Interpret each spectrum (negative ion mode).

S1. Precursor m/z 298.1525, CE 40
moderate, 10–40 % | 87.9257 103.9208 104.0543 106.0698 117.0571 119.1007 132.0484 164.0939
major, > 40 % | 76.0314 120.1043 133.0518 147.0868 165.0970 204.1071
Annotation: Unknown. Observed at 2.7 min.

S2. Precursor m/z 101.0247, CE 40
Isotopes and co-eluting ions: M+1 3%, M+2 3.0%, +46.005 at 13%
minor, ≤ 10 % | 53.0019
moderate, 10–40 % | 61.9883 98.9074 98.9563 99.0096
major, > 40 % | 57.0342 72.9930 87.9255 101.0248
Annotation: Neutral losses: C2H4 to 72.9930, CO2 to 57.0342. Observed at 2.6 min.

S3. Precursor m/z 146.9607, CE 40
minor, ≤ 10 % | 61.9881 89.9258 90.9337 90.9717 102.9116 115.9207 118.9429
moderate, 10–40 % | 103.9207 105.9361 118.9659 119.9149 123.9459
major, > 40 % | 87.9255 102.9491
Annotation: Reads as inorganic or metal-containing ion. Confidence 0.80. The spectrum may be mixed. Observed at 2.7 min.

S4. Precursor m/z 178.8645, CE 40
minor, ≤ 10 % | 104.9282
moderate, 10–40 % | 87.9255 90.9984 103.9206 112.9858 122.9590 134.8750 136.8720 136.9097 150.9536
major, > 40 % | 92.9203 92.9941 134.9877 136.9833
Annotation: Reads as inorganic or metal-containing ion. Confidence 0.80. The spectrum may be mixed. Observed at 2.7 min.

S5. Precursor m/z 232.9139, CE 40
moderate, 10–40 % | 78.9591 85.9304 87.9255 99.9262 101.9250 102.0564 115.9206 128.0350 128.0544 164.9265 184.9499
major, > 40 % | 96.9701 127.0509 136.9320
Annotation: Reads as inorganic or metal-containing ion. Confidence 0.80. The spectrum may be mixed. Observed at 2.9 min.

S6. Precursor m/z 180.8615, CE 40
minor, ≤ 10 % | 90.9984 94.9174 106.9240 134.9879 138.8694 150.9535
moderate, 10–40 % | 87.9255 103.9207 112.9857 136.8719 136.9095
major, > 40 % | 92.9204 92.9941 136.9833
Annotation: Reads as inorganic or metal-containing ion. Confidence 0.80. The spectrum may be mixed. Observed at 2.7 min.

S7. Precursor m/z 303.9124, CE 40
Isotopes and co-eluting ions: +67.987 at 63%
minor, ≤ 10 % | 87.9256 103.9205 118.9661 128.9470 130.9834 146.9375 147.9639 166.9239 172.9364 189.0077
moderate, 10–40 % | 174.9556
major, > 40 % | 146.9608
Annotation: Reads as inorganic or metal-containing ion. Confidence 0.80. Observed at 2.7 min.

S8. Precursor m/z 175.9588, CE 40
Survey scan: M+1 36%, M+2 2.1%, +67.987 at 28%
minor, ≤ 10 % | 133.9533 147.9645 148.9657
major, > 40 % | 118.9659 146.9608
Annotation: Reads as inorganic or metal-containing ion. Confidence 0.80. Observed at 2.7 min.

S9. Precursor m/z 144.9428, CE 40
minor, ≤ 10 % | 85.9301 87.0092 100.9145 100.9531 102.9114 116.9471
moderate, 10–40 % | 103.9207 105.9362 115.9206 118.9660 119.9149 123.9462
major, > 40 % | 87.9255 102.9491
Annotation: Reads as inorganic or metal-containing ion. Confidence 0.80. The spectrum may be mixed. Observed at 2.9 min.

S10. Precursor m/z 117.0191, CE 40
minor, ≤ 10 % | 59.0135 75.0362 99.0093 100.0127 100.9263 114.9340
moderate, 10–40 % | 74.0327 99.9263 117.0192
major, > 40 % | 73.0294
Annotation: Neutral losses: CO2 to 73.0294. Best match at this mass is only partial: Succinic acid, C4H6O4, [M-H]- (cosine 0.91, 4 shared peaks). The spectrum may be mixed. Observed at 2.9 min.

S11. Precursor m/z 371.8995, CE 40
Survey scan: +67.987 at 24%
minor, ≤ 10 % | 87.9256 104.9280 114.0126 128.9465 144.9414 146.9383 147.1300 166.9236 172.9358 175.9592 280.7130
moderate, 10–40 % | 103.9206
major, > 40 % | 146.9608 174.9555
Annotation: Reads as inorganic or metal-containing ion. Confidence 0.80. Observed at 2.8 min.

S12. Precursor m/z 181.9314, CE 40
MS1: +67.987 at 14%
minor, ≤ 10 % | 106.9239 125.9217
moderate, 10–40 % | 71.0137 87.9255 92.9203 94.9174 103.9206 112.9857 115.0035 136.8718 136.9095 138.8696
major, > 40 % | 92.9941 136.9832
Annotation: Reads as inorganic or metal-containing ion. Confidence 0.80. Observed at 2.6 min.

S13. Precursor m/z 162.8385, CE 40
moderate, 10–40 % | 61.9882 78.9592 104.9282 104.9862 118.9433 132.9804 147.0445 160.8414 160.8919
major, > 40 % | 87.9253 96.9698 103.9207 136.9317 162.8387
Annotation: Reads as inorganic or metal-containing ion. Confidence 0.80. Observed at 2.6 min.

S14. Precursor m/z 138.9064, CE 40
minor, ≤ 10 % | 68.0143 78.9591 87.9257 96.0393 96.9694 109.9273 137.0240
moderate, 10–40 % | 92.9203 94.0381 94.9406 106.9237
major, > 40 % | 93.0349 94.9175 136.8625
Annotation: Reads as inorganic or metal-containing ion. Confidence 0.80. The spectrum may be mixed. Observed at 2.7 min.

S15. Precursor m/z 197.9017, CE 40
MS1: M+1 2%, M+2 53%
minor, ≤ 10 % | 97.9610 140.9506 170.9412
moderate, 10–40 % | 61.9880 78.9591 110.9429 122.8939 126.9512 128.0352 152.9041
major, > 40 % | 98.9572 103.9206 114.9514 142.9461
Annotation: Reads as inorganic or metal-containing ion. Confidence 0.80. Observed at 2.6 min.

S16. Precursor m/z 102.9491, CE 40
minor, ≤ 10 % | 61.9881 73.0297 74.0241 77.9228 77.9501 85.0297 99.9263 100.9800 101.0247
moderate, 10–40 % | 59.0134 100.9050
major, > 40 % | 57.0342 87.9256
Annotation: No confident match or formula. The spectrum may be mixed. Observed at 2.6 min.

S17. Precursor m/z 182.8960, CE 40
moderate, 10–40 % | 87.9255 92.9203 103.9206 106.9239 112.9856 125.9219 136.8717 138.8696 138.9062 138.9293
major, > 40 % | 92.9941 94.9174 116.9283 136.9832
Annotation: Reads as inorganic or metal-containing ion. Confidence 0.80. The spectrum may be mixed. Observed at 2.6 min.

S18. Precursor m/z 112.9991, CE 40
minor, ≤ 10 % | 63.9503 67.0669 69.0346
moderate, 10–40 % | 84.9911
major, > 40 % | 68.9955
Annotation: Ion formula C3HN2O3-; adduct and structure open. A better scan would help confirm this. Some main peaks are unassigned, so the spectrum may be mixed. The spectrum may be mixed. Observed at 2.8 min.

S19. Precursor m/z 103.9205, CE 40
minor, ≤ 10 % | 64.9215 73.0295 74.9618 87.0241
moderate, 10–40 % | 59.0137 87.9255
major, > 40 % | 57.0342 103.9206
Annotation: Unknown. Observed at 2.8 min.

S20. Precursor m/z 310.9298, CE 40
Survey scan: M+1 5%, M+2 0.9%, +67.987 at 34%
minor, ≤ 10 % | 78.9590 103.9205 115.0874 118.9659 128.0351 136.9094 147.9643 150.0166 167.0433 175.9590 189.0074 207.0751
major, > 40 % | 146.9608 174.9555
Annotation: Reads as inorganic or metal-containing ion. Confidence 0.80. Observed at 2.7 min.

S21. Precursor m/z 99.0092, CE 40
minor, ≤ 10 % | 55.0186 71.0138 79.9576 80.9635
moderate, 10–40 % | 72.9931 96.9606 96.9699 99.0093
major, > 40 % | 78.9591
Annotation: Reads as inorganic or metal-containing ion. Confidence 0.80. The spectrum may be mixed. Observed at 2.9 min.

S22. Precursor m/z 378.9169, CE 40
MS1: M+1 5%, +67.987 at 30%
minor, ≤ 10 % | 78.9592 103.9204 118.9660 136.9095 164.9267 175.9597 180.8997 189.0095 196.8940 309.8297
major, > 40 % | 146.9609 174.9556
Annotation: Reads as inorganic or metal-containing ion. Confidence 0.80. Observed at 2.8 min.

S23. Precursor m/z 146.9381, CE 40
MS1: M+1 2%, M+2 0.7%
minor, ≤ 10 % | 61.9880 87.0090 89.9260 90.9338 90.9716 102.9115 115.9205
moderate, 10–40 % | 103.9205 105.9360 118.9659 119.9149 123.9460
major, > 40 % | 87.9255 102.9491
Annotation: Reads as inorganic or metal-containing ion. Confidence 0.80. Observed at 2.8 min.

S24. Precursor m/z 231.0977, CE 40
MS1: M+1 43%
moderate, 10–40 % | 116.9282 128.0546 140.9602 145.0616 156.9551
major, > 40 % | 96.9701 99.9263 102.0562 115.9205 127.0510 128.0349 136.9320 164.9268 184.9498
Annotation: Neutral losses: C5H7NO3 to 102.0562. Observed at 2.9 min.

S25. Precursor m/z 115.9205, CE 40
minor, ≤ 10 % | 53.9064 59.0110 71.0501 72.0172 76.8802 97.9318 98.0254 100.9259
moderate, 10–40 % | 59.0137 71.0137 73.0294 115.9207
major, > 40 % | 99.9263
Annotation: No annotation. The spectrum may be mixed. Observed at 2.6 min.

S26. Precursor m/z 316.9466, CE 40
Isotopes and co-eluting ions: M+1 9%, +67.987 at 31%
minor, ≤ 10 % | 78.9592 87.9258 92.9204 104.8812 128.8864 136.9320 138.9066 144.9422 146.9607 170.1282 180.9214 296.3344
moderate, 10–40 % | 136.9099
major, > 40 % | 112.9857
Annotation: Reads as inorganic or metal-containing ion. Confidence 0.80. Observed at 2.8 min.

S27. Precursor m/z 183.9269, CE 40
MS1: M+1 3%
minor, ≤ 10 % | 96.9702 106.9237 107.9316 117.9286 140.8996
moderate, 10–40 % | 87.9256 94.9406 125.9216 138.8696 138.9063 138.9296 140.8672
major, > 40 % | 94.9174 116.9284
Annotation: Reads as inorganic or metal-containing ion. Confidence 0.80. Observed at 2.8 min.

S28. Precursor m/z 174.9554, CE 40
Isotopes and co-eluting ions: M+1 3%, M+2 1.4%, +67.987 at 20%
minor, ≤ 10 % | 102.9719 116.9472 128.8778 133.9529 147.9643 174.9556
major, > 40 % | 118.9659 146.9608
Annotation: Reads as calcium adduct ion (CaC3H3O6-). Confidence 0.89. Observed at 2.7 min.

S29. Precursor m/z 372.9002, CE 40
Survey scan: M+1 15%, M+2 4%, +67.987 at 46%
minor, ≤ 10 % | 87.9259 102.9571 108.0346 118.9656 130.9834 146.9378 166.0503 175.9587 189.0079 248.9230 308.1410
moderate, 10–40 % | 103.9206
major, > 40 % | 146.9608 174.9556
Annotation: Reads as inorganic or metal-containing ion. Confidence 0.80. Observed at 2.8 min.

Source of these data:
Source: Caenorhabditis elegans
Treatment: heat shock
Method: negative mode
Fraction: 4-4.5 min
Run details: fractionation: fraction 4-4.5 min
Dataset: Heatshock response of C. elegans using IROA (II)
